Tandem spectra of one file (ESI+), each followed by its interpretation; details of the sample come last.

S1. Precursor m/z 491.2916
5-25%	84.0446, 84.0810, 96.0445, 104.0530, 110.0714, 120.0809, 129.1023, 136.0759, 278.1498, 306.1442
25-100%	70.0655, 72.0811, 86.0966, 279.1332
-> Low-mass fragments fit 86.0966 C5H12N+, 84.0810 C5H10N+, 84.0446 C4H6NO+, 72.0811 C4H10N+, 70.0655 C4H8N+. Possible markers: 86.0966 (leucine or isoleucine immonium), 70.0655 (proline immonium). Elutes at 2.2 min.

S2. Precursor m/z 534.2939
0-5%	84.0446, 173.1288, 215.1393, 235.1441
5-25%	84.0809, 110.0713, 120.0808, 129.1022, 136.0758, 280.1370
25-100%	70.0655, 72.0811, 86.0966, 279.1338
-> Tentative composition C26H40N5O7+. Confidence 0.81. Elutes at 2.2 min.
Peaks: 70.0655: C4H8N+; 72.0811: C4H10N+; 84.0446: C4H6NO+; 84.0809: C5H10N+; 86.0966: C5H12N+; 110.0713: C5H8N3+; 136.0758: C8H10NO+; 173.1288: C8H17N2O2+; 215.1393: C10H19N2O3+; 235.1441: C13H19N2O2+; 279.1338: C14H19N2O4+

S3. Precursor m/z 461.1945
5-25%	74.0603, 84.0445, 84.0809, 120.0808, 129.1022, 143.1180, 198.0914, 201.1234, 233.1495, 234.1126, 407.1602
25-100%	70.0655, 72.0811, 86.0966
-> Low-mass fragments fit 86.0966 C5H12N+, 84.0809 C5H10N+, 84.0445 C4H6NO+, 74.0603 C3H8NO+, 72.0811 C4H10N+, 70.0655 C4H8N+. Possible markers: 86.0966 (leucine or isoleucine immonium), 84.0809 (lysine or pipecolate immonium), 70.0655 (proline immonium). Elutes at 1.8 min.

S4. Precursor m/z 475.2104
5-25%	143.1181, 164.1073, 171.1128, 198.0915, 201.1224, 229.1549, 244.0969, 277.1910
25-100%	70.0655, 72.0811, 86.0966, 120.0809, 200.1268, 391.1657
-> Candidate ion formulas, none certain: C21H35N2O8S+ (91% of fragment height). Low-mass fragments fit 164.1073 C10H14NO+, 86.0966 C5H12N+, 72.0811 C4H10N+, 70.0655 C4H8N+. Possible markers: 86.0966 (leucine or isoleucine immonium), 70.0655 (proline immonium). Elutes at 2.3 min.

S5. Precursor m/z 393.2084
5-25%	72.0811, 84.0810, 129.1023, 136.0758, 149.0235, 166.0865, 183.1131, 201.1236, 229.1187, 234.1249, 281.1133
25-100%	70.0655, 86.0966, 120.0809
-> Low-mass fragments fit 86.0966 C5H12N+, 84.0810 C5H10N+, 72.0811 C4H10N+, 70.0655 C4H8N+. Possible markers: 86.0966 (leucine or isoleucine immonium), 70.0655 (proline immonium). Elutes at 2.3 min.

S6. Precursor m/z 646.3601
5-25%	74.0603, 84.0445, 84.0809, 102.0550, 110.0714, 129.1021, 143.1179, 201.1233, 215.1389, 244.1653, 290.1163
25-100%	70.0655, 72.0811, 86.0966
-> Low-mass fragments fit 102.0550 C4H8NO2+, 86.0966 C5H12N+, 84.0809 C5H10N+, 84.0445 C4H6NO+, 74.0603 C3H8NO+, 72.0811 C4H10N+, 70.0655 C4H8N+. Possible markers: 86.0966 (leucine or isoleucine immonium), 70.0655 (proline immonium). Elutes at 1.9 min.

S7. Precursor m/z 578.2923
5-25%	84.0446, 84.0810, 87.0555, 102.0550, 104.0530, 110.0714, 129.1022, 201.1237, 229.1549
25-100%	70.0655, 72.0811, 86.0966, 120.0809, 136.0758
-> Tentative composition C26H40N7O8+. A better scan would help confirm this. Confidence 0.84. Elutes at 2.3 min.
Peaks: 70.0655: C4H8N+; 72.0811: C4H10N+; 84.0446: C4H6NO+; 84.0810: C5H10N+; 86.0966: C5H12N+; 87.0555: C3H7N2O+; 102.0550: C4H8NO2+; 110.0714: C5H8N3+; 136.0758: C8H10NO+; 201.1237: C9H17N2O3+; 229.1549: C11H21N2O3+

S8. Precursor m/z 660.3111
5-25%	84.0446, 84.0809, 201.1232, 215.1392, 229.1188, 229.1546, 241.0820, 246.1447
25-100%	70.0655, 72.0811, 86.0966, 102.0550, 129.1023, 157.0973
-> Low-mass fragments fit 102.0550 C4H8NO2+, 86.0966 C5H12N+, 84.0809 C5H10N+, 84.0446 C4H6NO+, 72.0811 C4H10N+, 70.0655 C4H8N+. Possible markers: 86.0966 (leucine or isoleucine immonium), 84.0809 (lysine or pipecolate immonium), 84.0446 (glutamate or glutamine fragment). Elutes at 1.9 min.

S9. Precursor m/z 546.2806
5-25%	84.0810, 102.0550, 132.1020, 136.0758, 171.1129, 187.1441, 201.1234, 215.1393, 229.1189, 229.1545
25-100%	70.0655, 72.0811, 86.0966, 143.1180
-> Tentative composition C23H40N5O10+. A better scan would help confirm this. Confidence 0.70. Elutes at 2.3 min.
Peaks: 70.0655: C4H8N+; 72.0811: C4H10N+; 84.0810: C5H10N+; 86.0966: C5H12N+; 102.0550: C4H8NO2+; 132.1020: C6H14NO2+; 136.0758: C8H10NO+; 143.1180: C7H15N2O+; 171.1129: C8H15N2O2+; 187.1441: C9H19N2O2+; 201.1234: C9H17N2O3+; 215.1393: C10H19N2O3+; 229.1189: C10H17N2O4+; 229.1545: C11H21N2O3+

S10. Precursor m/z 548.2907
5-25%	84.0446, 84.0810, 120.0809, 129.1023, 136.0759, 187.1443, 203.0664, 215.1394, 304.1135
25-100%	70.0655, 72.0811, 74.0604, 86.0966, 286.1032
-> Low-mass fragments fit 86.0966 C5H12N+, 84.0810 C5H10N+, 84.0446 C4H6NO+, 74.0604 C3H8NO+, 72.0811 C4H10N+, 70.0655 C4H8N+. Possible markers: 86.0966 (leucine or isoleucine immonium), 70.0655 (proline immonium). Elutes at 2.2 min.

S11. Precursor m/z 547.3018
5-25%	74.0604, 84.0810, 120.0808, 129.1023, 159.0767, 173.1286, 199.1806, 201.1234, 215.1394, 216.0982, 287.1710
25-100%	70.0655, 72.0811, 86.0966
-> Candidate ion formulas, none certain: C29H43N2O8+ (92% of fragment height). Low-mass fragments fit 86.0966 C5H12N+, 84.0810 C5H10N+, 74.0604 C3H8NO+, 72.0811 C4H10N+, 70.0655 C4H8N+. Possible markers: 86.0966 (leucine or isoleucine immonium), 70.0655 (proline immonium). Elutes at 2.1 min.

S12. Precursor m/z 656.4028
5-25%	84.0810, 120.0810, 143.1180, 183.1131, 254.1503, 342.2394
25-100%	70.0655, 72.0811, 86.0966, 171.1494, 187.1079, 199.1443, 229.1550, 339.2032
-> Low-mass fragments fit 86.0966 C5H12N+, 84.0810 C5H10N+, 72.0811 C4H10N+, 70.0655 C4H8N+. Possible markers: 86.0966 (leucine or isoleucine immonium), 84.0810 (lysine or pipecolate immonium), 70.0655 (proline immonium). Elutes at 2.2 min.

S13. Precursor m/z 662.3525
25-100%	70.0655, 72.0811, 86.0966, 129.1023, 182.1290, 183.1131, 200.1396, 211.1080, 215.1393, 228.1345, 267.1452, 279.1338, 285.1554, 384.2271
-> Ion C31H48N7O9+, likely [M+H]+ of C31H47N7O9; structure open. Confidence 0.86. Elutes at 2.2 min.
Chance of each structure for C31H47N7O9 [M+H]+: CC(C)C(NC(=O)C(N)CCC(N)=O)C(=O)NCC(=O)NC(C(=O)N1CCCC1C(=O)NC(Cc1ccc(O)cc1)C(=O)O)C(C)C (in silico), p=0.19; other, p=0.81
Peaks: 70.0655: C4H8N+; 72.0811: C4H10N+; 86.0966: C5H12N+; 182.1290: C9H16N3O+; 183.1131: C9H15N2O2+; 200.1396: C9H18N3O2+; 211.1080: C10H15N2O3+; 215.1393: C10H19N2O3+; 228.1345: C10H18N3O3+; 279.1338: C14H19N2O4+

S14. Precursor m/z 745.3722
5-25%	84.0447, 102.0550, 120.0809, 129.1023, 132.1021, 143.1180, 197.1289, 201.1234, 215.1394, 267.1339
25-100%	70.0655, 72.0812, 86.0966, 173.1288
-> Candidate ion formulas, none certain: C35H57N2O15+ (100% of fragment height); C30H57N4O17+ (100% of fragment height). Low-mass fragments fit 102.0550 C4H8NO2+, 86.0966 C5H12N+, 84.0447 C4H6NO+, 72.0812 C4H10N+, 70.0655 C4H8N+. Possible markers: 86.0966 (leucine or isoleucine immonium), 84.0447 (glutamate or glutamine fragment), 70.0655 (proline immonium). Elutes at 2.2 min.

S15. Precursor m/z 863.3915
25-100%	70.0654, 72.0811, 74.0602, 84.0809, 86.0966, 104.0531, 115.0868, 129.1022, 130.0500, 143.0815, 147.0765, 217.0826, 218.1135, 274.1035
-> Low-mass fragments fit 147.0765 C5H11N2O3+, 143.0815 C6H11N2O2+, 130.0500 C5H8NO3+, 115.0868 C5H11N2O+, 86.0966 C5H12N+, 84.0809 C5H10N+, 74.0602 C3H8NO+, 72.0811 C4H10N+, 70.0654 C4H8N+. Possible markers: 86.0966 (leucine or isoleucine immonium), 84.0809 (lysine or pipecolate immonium), 70.0654 (proline immonium). Elutes at 1.7 min.

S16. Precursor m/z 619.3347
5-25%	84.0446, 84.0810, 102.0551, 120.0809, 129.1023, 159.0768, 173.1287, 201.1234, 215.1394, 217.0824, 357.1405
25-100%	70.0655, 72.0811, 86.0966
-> Low-mass fragments fit 102.0551 C4H8NO2+, 86.0966 C5H12N+, 84.0810 C5H10N+, 84.0446 C4H6NO+, 72.0811 C4H10N+, 70.0655 C4H8N+. Possible markers: 86.0966 (leucine or isoleucine immonium), 84.0810 (lysine or pipecolate immonium), 70.0655 (proline immonium). Elutes at 2.2 min.

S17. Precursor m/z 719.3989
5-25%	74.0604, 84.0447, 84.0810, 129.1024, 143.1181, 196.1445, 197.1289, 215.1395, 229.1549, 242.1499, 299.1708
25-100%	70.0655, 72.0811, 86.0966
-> Low-mass fragments fit 86.0966 C5H12N+, 84.0810 C5H10N+, 84.0447 C4H6NO+, 74.0604 C3H8NO+, 72.0811 C4H10N+, 70.0655 C4H8N+. Possible markers: 86.0966 (leucine or isoleucine immonium), 84.0810 (lysine or pipecolate immonium), 84.0447 (glutamate or glutamine fragment). Elutes at 2.1 min.

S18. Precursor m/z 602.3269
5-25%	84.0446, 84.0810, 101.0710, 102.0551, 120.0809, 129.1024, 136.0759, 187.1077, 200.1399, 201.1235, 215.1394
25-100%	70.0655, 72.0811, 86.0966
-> Low-mass fragments fit 102.0551 C4H8NO2+, 101.0710 C4H9N2O+, 86.0966 C5H12N+, 84.0810 C5H10N+, 84.0446 C4H6NO+, 72.0811 C4H10N+, 70.0655 C4H8N+. Possible markers: 86.0966 (leucine or isoleucine immonium), 70.0655 (proline immonium). Elutes at 2.2 min.

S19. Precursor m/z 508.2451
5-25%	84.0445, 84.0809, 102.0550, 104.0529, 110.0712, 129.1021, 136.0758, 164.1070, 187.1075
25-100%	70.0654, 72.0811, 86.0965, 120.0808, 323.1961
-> Low-mass fragments fit 110.0712 C5H8N3+, 102.0550 C4H8NO2+, 86.0965 C5H12N+, 84.0809 C5H10N+, 84.0445 C4H6NO+, 72.0811 C4H10N+, 70.0654 C4H8N+. Possible markers: 86.0965 (leucine or isoleucine immonium), 84.0809 (lysine or pipecolate immonium), 84.0445 (glutamate or glutamine fragment). Elutes at 1.8 min.

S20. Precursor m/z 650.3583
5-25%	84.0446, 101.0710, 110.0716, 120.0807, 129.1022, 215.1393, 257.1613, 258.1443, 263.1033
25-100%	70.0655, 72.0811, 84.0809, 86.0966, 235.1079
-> Low-mass fragments fit 101.0710 C4H9N2O+, 86.0966 C5H12N+, 84.0809 C5H10N+, 84.0446 C4H6NO+, 72.0811 C4H10N+, 70.0655 C4H8N+. Possible markers: 86.0966 (leucine or isoleucine immonium), 84.0809 (lysine or pipecolate immonium), 84.0446 (glutamate or glutamine fragment). Elutes at 1.7 min.

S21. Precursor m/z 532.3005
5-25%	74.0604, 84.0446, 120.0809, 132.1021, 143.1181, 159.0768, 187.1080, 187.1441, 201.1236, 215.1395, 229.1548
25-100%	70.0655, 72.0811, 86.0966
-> Low-mass fragments fit 86.0966 C5H12N+, 84.0446 C4H6NO+, 74.0604 C3H8NO+, 72.0811 C4H10N+, 70.0655 C4H8N+. Possible markers: 86.0966 (leucine or isoleucine immonium), 70.0655 (proline immonium). Elutes at 2.3 min.

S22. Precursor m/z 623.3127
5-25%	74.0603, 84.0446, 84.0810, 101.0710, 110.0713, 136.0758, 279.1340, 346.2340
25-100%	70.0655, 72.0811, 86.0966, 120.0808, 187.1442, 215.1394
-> Low-mass fragments fit 101.0710 C4H9N2O+, 86.0966 C5H12N+, 84.0810 C5H10N+, 84.0446 C4H6NO+, 74.0603 C3H8NO+, 72.0811 C4H10N+, 70.0655 C4H8N+. Possible markers: 86.0966 (leucine or isoleucine immonium), 70.0655 (proline immonium). Elutes at 2.2 min.

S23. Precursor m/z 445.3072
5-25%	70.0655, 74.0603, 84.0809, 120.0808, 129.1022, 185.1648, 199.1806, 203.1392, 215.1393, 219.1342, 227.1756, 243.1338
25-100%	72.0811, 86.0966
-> Candidate ion formulas, none certain: C26H41N2O4+ (93% of fragment height). Low-mass fragments fit 86.0966 C5H12N+, 84.0809 C5H10N+, 74.0603 C3H8NO+, 72.0811 C4H10N+, 70.0655 C4H8N+. Possible markers: 86.0966 (leucine or isoleucine immonium), 70.0655 (proline immonium). Elutes at 2.0 min.

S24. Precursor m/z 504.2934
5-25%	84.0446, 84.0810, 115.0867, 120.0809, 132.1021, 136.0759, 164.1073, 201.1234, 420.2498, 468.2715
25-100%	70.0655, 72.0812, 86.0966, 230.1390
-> Neutral losses: 2 H2O to 468.2715. Low-mass fragments fit 164.1073 C10H14NO+, 115.0867 C5H11N2O+, 86.0966 C5H12N+, 84.0810 C5H10N+, 84.0446 C4H6NO+, 72.0812 C4H10N+, 70.0655 C4H8N+. Possible markers: 86.0966 (leucine or isoleucine immonium), 70.0655 (proline immonium). Elutes at 2.2 min.

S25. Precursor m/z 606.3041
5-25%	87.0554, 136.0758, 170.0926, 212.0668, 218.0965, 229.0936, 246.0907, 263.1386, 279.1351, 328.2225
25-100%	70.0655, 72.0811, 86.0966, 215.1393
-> Low-mass fragments fit 87.0554 C3H7N2O+, 86.0966 C5H12N+, 72.0811 C4H10N+, 70.0655 C4H8N+. Possible markers: 70.0655 (proline immonium). Elutes at 2.0 min.

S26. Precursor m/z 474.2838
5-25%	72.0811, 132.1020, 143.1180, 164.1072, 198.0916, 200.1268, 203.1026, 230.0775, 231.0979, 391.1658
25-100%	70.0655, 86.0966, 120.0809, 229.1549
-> Low-mass fragments fit 86.0966 C5H12N+, 72.0811 C4H10N+, 70.0655 C4H8N+. Possible markers: 86.0966 (leucine or isoleucine immonium), 70.0655 (proline immonium). Elutes at 2.3 min.

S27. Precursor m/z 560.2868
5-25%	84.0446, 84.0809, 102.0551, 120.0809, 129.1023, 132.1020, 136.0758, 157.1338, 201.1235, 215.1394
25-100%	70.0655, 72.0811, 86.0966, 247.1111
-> Low-mass fragments fit 157.1338 C8H17N2O+, 102.0551 C4H8NO2+, 86.0966 C5H12N+, 84.0809 C5H10N+, 84.0446 C4H6NO+, 72.0811 C4H10N+, 70.0655 C4H8N+. Possible markers: 86.0966 (leucine or isoleucine immonium), 70.0655 (proline immonium). Elutes at 2.1 min.

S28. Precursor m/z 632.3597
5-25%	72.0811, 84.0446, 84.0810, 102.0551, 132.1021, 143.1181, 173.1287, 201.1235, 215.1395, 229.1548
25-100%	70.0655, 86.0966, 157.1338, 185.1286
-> Low-mass fragments fit 157.1338 C8H17N2O+, 102.0551 C4H8NO2+, 86.0966 C5H12N+, 84.0810 C5H10N+, 84.0446 C4H6NO+, 72.0811 C4H10N+, 70.0655 C4H8N+. Possible markers: 86.0966 (leucine or isoleucine immonium), 70.0655 (proline immonium). Elutes at 2.1 min.

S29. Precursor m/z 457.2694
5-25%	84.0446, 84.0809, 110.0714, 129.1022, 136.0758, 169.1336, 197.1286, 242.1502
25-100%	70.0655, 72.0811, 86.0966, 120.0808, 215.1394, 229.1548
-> Candidate ion formulas, none certain: C26H37N2O5+ (96% of fragment height). Low-mass fragments fit 86.0966 C5H12N+, 84.0809 C5H10N+, 84.0446 C4H6NO+, 72.0811 C4H10N+, 70.0655 C4H8N+. Possible markers: 86.0966 (leucine or isoleucine immonium), 70.0655 (proline immonium). Elutes at 2.1 min.

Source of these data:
Organism or sample type: Mus musculus
Acquired on: Q Exactive
Strain: C57BL/6N
Method: C18 UHPLC, Q Exactive, positive mode
Material: feces
Project: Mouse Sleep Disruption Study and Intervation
Tags: Sleep Disruption
Accession: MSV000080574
